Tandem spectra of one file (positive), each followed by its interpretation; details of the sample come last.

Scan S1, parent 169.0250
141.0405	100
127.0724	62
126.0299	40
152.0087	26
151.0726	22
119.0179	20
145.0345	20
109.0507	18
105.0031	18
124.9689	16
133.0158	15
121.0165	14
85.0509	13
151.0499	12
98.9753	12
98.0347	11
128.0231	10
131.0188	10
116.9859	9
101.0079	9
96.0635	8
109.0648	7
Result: No confident formula. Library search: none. Eluted at 0.4 min.

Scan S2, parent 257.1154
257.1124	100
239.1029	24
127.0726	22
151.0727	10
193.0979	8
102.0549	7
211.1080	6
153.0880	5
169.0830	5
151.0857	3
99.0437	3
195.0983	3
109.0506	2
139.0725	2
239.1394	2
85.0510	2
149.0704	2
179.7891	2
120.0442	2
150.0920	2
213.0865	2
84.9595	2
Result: Fragments with one fitting formula: 149.0704 C8H9N2O+, 109.0506 C4H5N4+, 99.0437 C5H7O2+. No confident formula. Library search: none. Eluted at 0.5 min.

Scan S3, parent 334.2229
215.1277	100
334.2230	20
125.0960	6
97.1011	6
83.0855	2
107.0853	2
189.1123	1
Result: Ranked ion formulas (unconfirmed): C16H32NO6+, score 0.59. Assuming C16H32NO6+: peaks explained: 215.1277 C11H19O4+, 125.0960 C8H13O+, 97.1011 C7H13+. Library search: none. Eluted at 2.6 min.

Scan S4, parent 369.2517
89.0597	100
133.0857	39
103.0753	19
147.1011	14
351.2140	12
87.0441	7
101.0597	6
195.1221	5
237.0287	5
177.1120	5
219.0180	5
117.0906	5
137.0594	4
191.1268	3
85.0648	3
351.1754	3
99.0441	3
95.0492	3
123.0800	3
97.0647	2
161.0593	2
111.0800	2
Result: Fragments with one fitting formula: 147.1011 C7H15O3+, 133.0857 C6H13O3+, 103.0753 C5H11O2+, 101.0597 C5H9O2+, 89.0597 C4H9O2+, 87.0441 C4H7O2+. No confident formula. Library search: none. Eluted at 3.0 min.

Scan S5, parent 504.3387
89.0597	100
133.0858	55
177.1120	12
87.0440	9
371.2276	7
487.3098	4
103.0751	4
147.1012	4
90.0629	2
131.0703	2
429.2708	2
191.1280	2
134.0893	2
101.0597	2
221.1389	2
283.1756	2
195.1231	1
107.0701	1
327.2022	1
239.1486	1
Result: Tentatively CCOCCOCCOCCOCCOCCOCCOCCOCCOCCOCCO (C22H46O11, [M+NH4]+). Likely class: Organooxygen compounds. Confidence 0.63. Eluted at 3.0 min.
Peak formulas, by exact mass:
- 87.0440 C4H7O2+
- 89.0597 C4H9O2+
- 133.0858 C6H13O3+
- 177.1120 C8H17O4+
- 371.2276 C16H35O9+ (C6H15NO2 lost)
- 487.3098 C22H47O11+ (NH3 lost)
Possible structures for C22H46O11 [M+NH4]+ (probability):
- 0.63 CCOCCOCCOCCOCCOCCOCCOCCOCCOCCOCCO
- 0.03 OCCOCCOCCOCCOCCCCOCCOCCOCCOCCOCCO
- 0.34 not listed

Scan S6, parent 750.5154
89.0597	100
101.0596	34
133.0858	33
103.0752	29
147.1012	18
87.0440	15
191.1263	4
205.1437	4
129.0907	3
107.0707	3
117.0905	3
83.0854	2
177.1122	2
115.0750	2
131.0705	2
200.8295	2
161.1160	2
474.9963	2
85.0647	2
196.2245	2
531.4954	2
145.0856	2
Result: Ranked ion formulas (unconfirmed): C42H72NO10+, score 0.70. If right, neutral C42H71NO10, [M+H]+. Assuming C42H72NO10+: main product ions: 147.1012 C7H15O3+, 103.0752 C5H11O2+, 101.0596 C5H9O2+, 87.0440 C4H7O2+. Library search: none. Eluted at 4.2 min.

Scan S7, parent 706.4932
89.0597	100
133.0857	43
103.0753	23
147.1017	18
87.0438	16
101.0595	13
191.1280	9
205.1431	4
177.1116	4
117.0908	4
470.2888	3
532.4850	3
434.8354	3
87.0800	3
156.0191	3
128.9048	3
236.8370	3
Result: Ion formula probably C33H72NO14+. Confidence 0.53. Eluted at 4.2 min.
Peak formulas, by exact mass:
- 87.0438 C4H7O2+
- 89.0597 C4H9O2+
- 101.0595 C5H9O2+
- 103.0753 C5H11O2+
- 133.0857 C6H13O3+
- 147.1017 C7H15O3+
- 191.1280 C9H19O4+

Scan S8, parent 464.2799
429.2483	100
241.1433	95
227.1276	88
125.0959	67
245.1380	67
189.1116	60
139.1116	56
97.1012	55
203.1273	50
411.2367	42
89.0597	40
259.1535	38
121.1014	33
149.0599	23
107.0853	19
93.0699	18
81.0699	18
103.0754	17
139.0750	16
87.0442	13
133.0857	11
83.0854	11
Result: Fragments with one fitting formula: 139.1116 C9H15O+, 133.0857 C6H13O3+, 125.0959 C8H13O+, 121.1014 C9H13+, 107.0853 C8H11+, 103.0754 C5H11O2+, 97.1012 C7H13+, 93.0699 C7H9+, 89.0597 C4H9O2+, 87.0442 C4H7O2+, 83.0854 C6H11+, 81.0699 C6H9+. No confident formula. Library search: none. Eluted at 4.6 min.

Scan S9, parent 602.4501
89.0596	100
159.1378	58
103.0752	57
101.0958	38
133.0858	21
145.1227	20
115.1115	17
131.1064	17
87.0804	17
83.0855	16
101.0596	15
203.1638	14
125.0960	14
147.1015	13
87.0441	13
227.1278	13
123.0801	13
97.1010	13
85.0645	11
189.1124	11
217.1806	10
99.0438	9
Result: Fragments with one fitting formula: 159.1378 C9H19O2+, 147.1015 C7H15O3+, 145.1227 C8H17O2+, 133.0858 C6H13O3+, 131.1064 C7H15O2+, 125.0960 C8H13O+, 123.0801 C8H11O+, 115.1115 C7H15O+, 103.0752 C5H11O2+, 101.0958 C6H13O+, 101.0596 C5H9O2+, 99.0438 C5H7O2+, 97.1010 C7H13+, 89.0596 C4H9O2+, 87.0804 C5H11O+, 87.0441 C4H7O2+, 85.0645 C5H9O+, 83.0855 C6H11+. No confident formula. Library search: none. Eluted at 5.1 min.

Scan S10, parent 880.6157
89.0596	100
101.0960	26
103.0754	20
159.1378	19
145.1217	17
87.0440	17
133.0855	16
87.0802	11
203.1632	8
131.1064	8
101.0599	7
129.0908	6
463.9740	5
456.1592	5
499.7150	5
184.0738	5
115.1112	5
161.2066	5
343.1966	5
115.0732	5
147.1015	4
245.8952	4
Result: Fragments with one fitting formula: 159.1378 C9H19O2+, 145.1217 C8H17O2+, 133.0855 C6H13O3+, 131.1064 C7H15O2+, 129.0908 C7H13O2+, 103.0754 C5H11O2+, 101.0960 C6H13O+, 101.0599 C5H9O2+, 89.0596 C4H9O2+, 87.0802 C5H11O+, 87.0440 C4H7O2+. No confident formula. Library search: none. Eluted at 5.2 min.

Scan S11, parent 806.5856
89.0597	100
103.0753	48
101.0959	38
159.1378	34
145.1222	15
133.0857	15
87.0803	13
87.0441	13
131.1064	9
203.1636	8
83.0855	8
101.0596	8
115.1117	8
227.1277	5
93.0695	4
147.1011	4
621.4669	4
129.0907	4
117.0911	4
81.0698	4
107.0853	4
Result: Fragments with one fitting formula: 159.1378 C9H19O2+, 145.1222 C8H17O2+, 133.0857 C6H13O3+, 131.1064 C7H15O2+, 115.1117 C7H15O+, 103.0753 C5H11O2+, 101.0959 C6H13O+, 101.0596 C5H9O2+, 89.0597 C4H9O2+, 87.0803 C5H11O+, 87.0441 C4H7O2+, 83.0855 C6H11+. No confident formula. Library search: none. Eluted at 5.5 min.

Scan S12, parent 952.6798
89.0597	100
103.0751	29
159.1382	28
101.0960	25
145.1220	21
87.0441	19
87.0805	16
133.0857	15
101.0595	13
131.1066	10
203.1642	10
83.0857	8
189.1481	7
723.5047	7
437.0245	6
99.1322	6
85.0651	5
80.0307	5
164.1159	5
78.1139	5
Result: Fragments with one fitting formula: 159.1382 C9H19O2+, 145.1220 C8H17O2+, 133.0857 C6H13O3+, 131.1066 C7H15O2+, 103.0751 C5H11O2+, 101.0960 C6H13O+, 101.0595 C5H9O2+, 89.0597 C4H9O2+, 87.0805 C5H11O+, 87.0441 C4H7O2+, 85.0651 C5H9O+, 83.0857 C6H11+. No confident formula. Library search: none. Eluted at 5.7 min.

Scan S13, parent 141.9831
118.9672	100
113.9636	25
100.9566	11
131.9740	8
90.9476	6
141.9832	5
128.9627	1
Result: Reads as inorganic or metal-containing ion. Confidence 0.80. Eluted at 9.7 min.

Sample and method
Source given for the study: Homo sapiens
Acquired on: Q Exactive
Setting: house
Extract: ethanol
Material: surface swab
Data set: Homechem LCMS data
Tags: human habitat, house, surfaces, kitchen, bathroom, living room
